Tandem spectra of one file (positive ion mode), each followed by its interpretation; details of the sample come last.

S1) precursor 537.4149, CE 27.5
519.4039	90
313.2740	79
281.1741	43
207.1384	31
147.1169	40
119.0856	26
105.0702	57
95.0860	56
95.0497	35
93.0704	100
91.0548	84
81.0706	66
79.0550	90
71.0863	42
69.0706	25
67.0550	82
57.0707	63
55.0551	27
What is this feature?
Ion formula probably C32H57O6+.
Fragment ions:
55.0551: C4H7+
57.0707: C4H9+
67.0550: C5H7+
69.0706: C5H9+
71.0863: C5H11+
79.0550: C6H7+
81.0706: C6H9+
91.0548: C7H7+
93.0704: C7H9+
95.0497: C6H7O+
95.0860: C7H11+
105.0702: C8H9+
119.0856: C9H11+
147.1169: C11H15+
207.1384: C13H19O2+
281.1741: C16H25O4+
313.2740: C19H37O3+
519.4039: C32H55O5+ loss of H2O

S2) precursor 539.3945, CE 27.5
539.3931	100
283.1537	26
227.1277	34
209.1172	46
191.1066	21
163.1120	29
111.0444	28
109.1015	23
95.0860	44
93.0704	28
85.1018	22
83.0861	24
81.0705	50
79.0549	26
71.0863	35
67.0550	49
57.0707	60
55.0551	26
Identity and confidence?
Ion formula probably C31H55O7+.
Fragment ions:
55.0551: C4H7+
57.0707: C4H9+
67.0550: C5H7+
71.0863: C5H11+
79.0549: C6H7+
81.0705: C6H9+
83.0861: C6H11+
85.1018: C6H13+
93.0704: C7H9+
95.0860: C7H11+
109.1015: C8H13+
111.0444: C6H7O2+
163.1120: C11H15O+
191.1066: C12H15O2+
209.1172: C12H17O3+
227.1277: C12H19O4+
283.1537: C15H23O5+
539.3931: precursor

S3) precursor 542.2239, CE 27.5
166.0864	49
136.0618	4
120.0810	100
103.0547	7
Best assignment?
Ion formula probably C25H36NO12+.
Fragment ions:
103.0547: C8H7+
120.0810: C8H10N+
166.0864: C9H12NO2+

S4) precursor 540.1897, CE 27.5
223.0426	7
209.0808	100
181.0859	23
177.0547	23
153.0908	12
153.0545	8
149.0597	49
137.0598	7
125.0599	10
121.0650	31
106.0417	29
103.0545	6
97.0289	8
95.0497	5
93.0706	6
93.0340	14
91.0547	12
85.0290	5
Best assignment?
By mass alone: 153.0545 C8H9O3+, 137.0598 C8H9O2+, 125.0599 C7H9O2+, 121.0650 C8H9O+, 103.0545 C8H7+, 97.0289 C5H5O2+, 93.0340 C6H5O+, 91.0547 C7H7+. Ranked ion formulas (unconfirmed): C25H34NO10S+ 0.43; C19H35NNaO15+ 0.33. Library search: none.

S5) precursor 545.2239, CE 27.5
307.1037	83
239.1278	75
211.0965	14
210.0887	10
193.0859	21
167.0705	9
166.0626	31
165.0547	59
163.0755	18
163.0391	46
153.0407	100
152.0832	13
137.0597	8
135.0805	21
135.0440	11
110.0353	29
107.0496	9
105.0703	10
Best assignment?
By mass alone: 167.0705 C9H11O3+, 135.0805 C9H11O+, 110.0353 C4H4N3O+, 107.0496 C7H7O+, 105.0703 C8H9+. Ranked ion formulas (unconfirmed): C26H33N4O9+ 0.18. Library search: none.

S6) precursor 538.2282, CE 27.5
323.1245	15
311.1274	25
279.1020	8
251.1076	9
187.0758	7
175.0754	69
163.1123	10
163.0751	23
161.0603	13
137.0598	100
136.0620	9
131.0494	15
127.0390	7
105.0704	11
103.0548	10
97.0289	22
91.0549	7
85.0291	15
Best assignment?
Tentatively COc1cc(C2Oc3c(OC)cc(C=CCO)cc3C2COC2OC(CO)C(O)C(O)C2O)ccc1O or a related isomer (C26H32O11, [M+NH4]+).
Possible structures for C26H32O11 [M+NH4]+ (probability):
Dehydrodiconiferyl alcohol 4-O-beta-D-glucopyranoside, COc1cc(C2Oc3c(OC)cc(C=CCO)cc3C2CO)ccc1OC1OC(CO)C(O)C(O)C1O 0.30
COc1cc(C2Oc3c(OC)cc(C=CCO)cc3C2COC2OC(CO)C(O)C(O)C2O)ccc1O 0.05
COc1cc(C2Oc3c(OC)cc(C=CCOC4OC(CO)C(O)C(O)C4O)cc3C2CO)ccc1O 0.05
none of these 0.60
Fragment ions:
85.0291: C4H5O2+
91.0549: C7H7+
97.0289: C5H5O2+
103.0548: C8H7+
105.0704: C8H9+
127.0390: C6H7O3+
131.0494: C9H7O+
137.0598: C8H9O2+
161.0603: C10H9O2+
163.0751: C10H11O2+
163.1123: C11H15O+
175.0754: C11H11O2+
187.0758: C12H11O2+
251.1076: C17H15O2+
279.1020: C18H15O3+
311.1274: C19H19O4+

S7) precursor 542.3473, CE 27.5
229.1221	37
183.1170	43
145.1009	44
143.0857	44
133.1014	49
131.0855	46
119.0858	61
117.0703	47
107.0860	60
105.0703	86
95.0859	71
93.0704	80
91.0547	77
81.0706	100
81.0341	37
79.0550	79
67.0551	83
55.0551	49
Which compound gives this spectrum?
C32H48NO6+; most likely C32H44O6 as [M+NH4]+. No structure assigned.
Fragment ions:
55.0551: C4H7+
67.0551: C5H7+
79.0550: C6H7+
81.0341: C5H5O+
81.0706: C6H9+
91.0547: C7H7+
93.0704: C7H9+
95.0859: C7H11+
105.0703: C8H9+
107.0860: C8H11+
117.0703: C9H9+
119.0858: C9H11+
131.0855: C10H11+
133.1014: C10H13+
143.0857: C11H11+
145.1009: C11H13+
183.1170: C14H15+
229.1221: C15H17O2+

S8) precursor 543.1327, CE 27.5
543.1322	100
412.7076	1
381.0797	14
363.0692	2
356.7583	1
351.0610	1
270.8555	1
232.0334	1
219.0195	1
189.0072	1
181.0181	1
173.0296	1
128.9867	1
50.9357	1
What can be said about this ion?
Neutral losses: C6H10O5 to 381.0797, C6H12O6 to 363.0692. No confident formula. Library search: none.

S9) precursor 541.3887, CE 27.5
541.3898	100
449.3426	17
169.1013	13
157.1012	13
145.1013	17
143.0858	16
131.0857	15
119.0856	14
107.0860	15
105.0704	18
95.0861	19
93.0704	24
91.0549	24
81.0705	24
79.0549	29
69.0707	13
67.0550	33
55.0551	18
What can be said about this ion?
By mass alone: 169.1013 C13H13+, 157.1012 C12H13+, 145.1013 C11H13+, 143.0858 C11H11+, 131.0857 C10H11+, 119.0856 C9H11+, 107.0860 C8H11+, 105.0704 C8H9+, 95.0861 C7H11+, 93.0704 C7H9+. No confident formula. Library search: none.

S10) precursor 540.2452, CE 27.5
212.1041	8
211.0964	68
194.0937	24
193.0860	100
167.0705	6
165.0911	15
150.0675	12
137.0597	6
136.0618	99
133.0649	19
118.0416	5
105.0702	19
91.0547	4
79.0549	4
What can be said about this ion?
By mass alone: 167.0705 C9H11O3+, 165.0911 C10H13O2+, 136.0618 C5H6N5+, 105.0702 C8H9+. Commonly read as 136.0618 (protonated adenine), though other structures fit. Ranked ion formulas (unconfirmed): C27H34N5O7+ 0.13. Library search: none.

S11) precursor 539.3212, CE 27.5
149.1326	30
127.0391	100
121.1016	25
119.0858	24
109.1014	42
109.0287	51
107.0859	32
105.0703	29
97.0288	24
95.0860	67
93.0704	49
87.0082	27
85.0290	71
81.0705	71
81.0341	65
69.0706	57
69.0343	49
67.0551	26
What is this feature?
Ion formula probably C29H47O9+.
Fragment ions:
67.0551: C5H7+
69.0343: C4H5O+
69.0706: C5H9+
81.0341: C5H5O+
81.0705: C6H9+
85.0290: C4H5O2+
87.0082: C3H3O3+
93.0704: C7H9+
95.0860: C7H11+
97.0288: C5H5O2+
105.0703: C8H9+
107.0859: C8H11+
109.0287: C6H5O2+
109.1014: C8H13+
119.0858: C9H11+
121.1016: C9H13+
127.0391: C6H7O3+
149.1326: C11H17+

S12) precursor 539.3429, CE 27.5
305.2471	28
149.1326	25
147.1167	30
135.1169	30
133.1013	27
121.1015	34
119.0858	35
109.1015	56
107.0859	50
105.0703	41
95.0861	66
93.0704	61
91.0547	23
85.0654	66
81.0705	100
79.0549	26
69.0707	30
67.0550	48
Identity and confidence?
By mass alone: 149.1326 C11H17+, 147.1167 C11H15+, 135.1169 C10H15+, 133.1013 C10H13+, 121.1015 C9H13+, 119.0858 C9H11+, 109.1015 C8H13+, 107.0859 C8H11+, 105.0703 C8H9+, 95.0861 C7H11+, 93.0704 C7H9+, 91.0547 C7H7+. Commonly read as 91.0547 (benzyl or tropylium), though other structures fit. No confident formula. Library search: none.

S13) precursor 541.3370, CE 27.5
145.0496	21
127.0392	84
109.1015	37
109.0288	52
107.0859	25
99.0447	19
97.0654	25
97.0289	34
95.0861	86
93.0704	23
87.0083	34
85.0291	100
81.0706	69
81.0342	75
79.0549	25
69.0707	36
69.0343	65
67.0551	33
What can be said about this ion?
C29H49O9+; most likely C29H48O9 as [M+H]+. No structure assigned.
Fragment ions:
67.0551: C5H7+
69.0343: C4H5O+
69.0707: C5H9+
79.0549: C6H7+
81.0342: C5H5O+
81.0706: C6H9+
85.0291: C4H5O2+
87.0083: C3H3O3+
93.0704: C7H9+
95.0861: C7H11+
97.0289: C5H5O2+
97.0654: C6H9O+
99.0447: C5H7O2+
107.0859: C8H11+
109.0288: C6H5O2+
109.1015: C8H13+
127.0392: C6H7O3+
145.0496: C6H9O4+

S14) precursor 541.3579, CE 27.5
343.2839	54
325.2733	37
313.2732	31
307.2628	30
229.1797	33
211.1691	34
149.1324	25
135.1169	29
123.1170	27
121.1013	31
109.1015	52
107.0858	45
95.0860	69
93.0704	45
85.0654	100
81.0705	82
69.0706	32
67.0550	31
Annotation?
Ion formula probably C26H53O11+.
Fragment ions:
67.0550: C5H7+
69.0706: C5H9+
81.0705: C6H9+
85.0654: C5H9O+
93.0704: C7H9+
95.0860: C7H11+
107.0858: C8H11+
109.1015: C8H13+
121.1013: C9H13+
123.1170: C9H15+
135.1169: C10H15+
149.1324: C11H17+
211.1691: C13H23O2+
229.1797: C13H25O3+
313.2732: C19H37O3+
343.2839: C20H39O4+ loss of C6H14O7

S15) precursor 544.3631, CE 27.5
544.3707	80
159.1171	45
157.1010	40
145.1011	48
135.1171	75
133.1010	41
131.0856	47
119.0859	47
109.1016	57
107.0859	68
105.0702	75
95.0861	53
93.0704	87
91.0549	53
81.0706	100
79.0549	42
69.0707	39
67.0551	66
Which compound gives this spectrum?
By mass alone: 159.1171 C12H15+, 157.1010 C12H13+, 145.1011 C11H13+, 135.1171 C10H15+, 133.1010 C10H13+, 131.0856 C10H11+, 119.0859 C9H11+, 109.1016 C8H13+, 107.0859 C8H11+, 105.0702 C8H9+, 95.0861 C7H11+, 93.0704 C7H9+. No confident formula. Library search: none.

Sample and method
Source given for the study: Liriodendron chinense
Acquired on: Q Exactive
Data set: Reference metabolome of Liriodendron chinense, several tissues, redundant spectra removed
